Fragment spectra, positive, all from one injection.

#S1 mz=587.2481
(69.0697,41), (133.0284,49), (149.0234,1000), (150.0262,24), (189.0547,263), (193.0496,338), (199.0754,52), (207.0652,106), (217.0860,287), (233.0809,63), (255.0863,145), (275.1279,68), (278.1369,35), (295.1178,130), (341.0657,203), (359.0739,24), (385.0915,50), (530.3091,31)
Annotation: Ion formula probably C31H39O11+. Eluted at 16.5 min.
Peak assignments: 69.0697 = C5H9+; 133.0284 = C8H5O2+; 149.0234 = C8H5O3+; 189.0547 = C11H9O3+; 193.0496 = C10H9O4+; 199.0754 = C13H11O2+; 207.0652 = C11H11O4+; 217.0860 = C13H13O3+; 233.0809 = C13H13O4+; 255.0863 = C12H15O6+; 275.1279 = C16H19O4+; 295.1178 = C15H19O6+; 341.0657 = C18H13O7+; 385.0915 = C20H17O8+

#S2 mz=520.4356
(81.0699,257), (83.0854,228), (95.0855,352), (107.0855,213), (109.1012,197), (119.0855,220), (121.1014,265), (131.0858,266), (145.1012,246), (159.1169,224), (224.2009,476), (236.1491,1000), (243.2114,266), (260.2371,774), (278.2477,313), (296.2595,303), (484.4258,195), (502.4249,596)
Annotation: Ion formula probably C32H58NO4+. Eluted at 21.9 min.
Peak assignments: 81.0699 = C6H9+; 83.0854 = C6H11+; 95.0855 = C7H11+; 107.0855 = C8H11+; 109.1012 = C8H13+; 119.0855 = C9H11+; 121.1014 = C9H13+; 131.0858 = C10H11+; 145.1012 = C11H13+; 159.1169 = C12H15+; 224.2009 = C14H26NO+; 243.2114 = C18H27+; 260.2371 = C18H30N+; 278.2477 = C18H32NO+; 502.4249 = C32H56NO3+ loss of H2O

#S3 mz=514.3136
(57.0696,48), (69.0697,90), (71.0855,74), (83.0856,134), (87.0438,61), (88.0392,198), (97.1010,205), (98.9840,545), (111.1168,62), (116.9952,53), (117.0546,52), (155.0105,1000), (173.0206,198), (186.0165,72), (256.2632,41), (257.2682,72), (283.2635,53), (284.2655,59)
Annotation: Tentatively the lipid LPG 17:1 (C23H45O9P, [M+NH4]+). Eluted at 20.3 min.
Peak assignments: 57.0696 = C4H9+; 69.0697 = C5H9+; 71.0855 = C5H11+; 83.0856 = C6H11+; 87.0438 = C4H7O2+; 97.1010 = C7H13+; 98.9840 = H4O4P+; 111.1168 = C8H15+; 117.0546 = C5H9O3+; 155.0105 = C3H8O5P+; 173.0206 = C3H10O6P+; 186.0165 = C3H9NO6P+; 256.2632 = C16H34NO+; 283.2635 = C18H35O2+

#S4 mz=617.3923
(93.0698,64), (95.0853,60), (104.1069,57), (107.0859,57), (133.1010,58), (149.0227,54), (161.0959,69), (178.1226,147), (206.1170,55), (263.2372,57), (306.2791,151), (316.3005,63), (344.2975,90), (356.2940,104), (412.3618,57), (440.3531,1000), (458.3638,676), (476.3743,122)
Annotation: Neutral losses: C2H8NO4P to 476.3743. Low-mass fragments fit 133.1010 C10H13+, 107.0859 C8H11+, 104.1069 C5H14NO+, 95.0853 C7H11+, 93.0698 C7H9+. Eluted at 18.8 min.

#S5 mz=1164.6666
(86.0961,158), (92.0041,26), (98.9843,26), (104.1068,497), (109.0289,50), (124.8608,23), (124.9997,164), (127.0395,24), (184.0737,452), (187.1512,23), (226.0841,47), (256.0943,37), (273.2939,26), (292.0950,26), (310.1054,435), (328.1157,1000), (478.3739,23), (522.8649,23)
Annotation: Low-mass fragments fit 104.1068 C5H14NO+, 86.0961 C5H12N+. Eluted at 24.9 min.

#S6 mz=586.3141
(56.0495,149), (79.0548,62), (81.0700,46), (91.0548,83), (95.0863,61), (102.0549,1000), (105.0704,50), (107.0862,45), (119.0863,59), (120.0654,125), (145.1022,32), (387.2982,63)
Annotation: Formula candidates: C29H49NO9P+ (83% of fragment height). If right, neutral C29H48NO9P, [M+H]+. Assuming C29H49NO9P+: fragment formulas: 120.0654 C4H10NO3+, 119.0863 C9H11+, 107.0862 C8H11+, 105.0704 C8H9+, 102.0549 C4H8NO2+, 95.0863 C7H11+, 91.0548 C7H7+, 81.0700 C6H9+, 79.0548 C6H7+, 56.0495 C3H6N+. Eluted at 20.4 min.

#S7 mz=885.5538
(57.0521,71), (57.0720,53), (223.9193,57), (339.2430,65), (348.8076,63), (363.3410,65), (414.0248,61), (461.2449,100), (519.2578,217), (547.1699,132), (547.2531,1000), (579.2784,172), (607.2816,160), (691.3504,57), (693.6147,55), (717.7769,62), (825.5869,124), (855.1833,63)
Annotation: Ion formula probably C55H73N4O6+. A better scan would help confirm this. Eluted at 23.2 min.

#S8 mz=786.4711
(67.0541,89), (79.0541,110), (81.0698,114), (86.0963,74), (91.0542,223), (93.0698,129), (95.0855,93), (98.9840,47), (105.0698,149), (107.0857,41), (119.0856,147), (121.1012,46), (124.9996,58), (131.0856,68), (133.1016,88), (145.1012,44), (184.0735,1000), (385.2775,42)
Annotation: Low-mass fragments fit 133.1016 C10H13+, 131.0856 C10H11+, 119.0856 C9H11+, 105.0698 C8H9+, 95.0855 C7H11+, 93.0698 C7H9+, 91.0542 C7H7+, 86.0963 C5H12N+, 81.0698 C6H9+, 79.0541 C6H7+, 67.0541 C5H7+. Eluted at 24.9 min.

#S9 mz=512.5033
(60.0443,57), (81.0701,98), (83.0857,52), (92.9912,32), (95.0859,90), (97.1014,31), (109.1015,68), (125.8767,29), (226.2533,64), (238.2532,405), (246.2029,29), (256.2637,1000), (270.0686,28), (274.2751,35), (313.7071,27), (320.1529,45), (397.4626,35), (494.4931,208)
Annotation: C32H66NO3+; most likely C32H65NO3 as [M+H]+. No structure assigned. Eluted at 22.1 min.
Peak assignments: 60.0443 = C2H6NO+; 81.0701 = C6H9+; 83.0857 = C6H11+; 95.0859 = C7H11+; 109.1015 = C8H13+; 226.2533 = C15H32N+; 238.2532 = C16H32N+; 256.2637 = C16H34NO+; 494.4931 = C32H64NO2+ loss of H2O

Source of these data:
Source given for the study: environmental samples
MS platform: Q Exactive
Preparation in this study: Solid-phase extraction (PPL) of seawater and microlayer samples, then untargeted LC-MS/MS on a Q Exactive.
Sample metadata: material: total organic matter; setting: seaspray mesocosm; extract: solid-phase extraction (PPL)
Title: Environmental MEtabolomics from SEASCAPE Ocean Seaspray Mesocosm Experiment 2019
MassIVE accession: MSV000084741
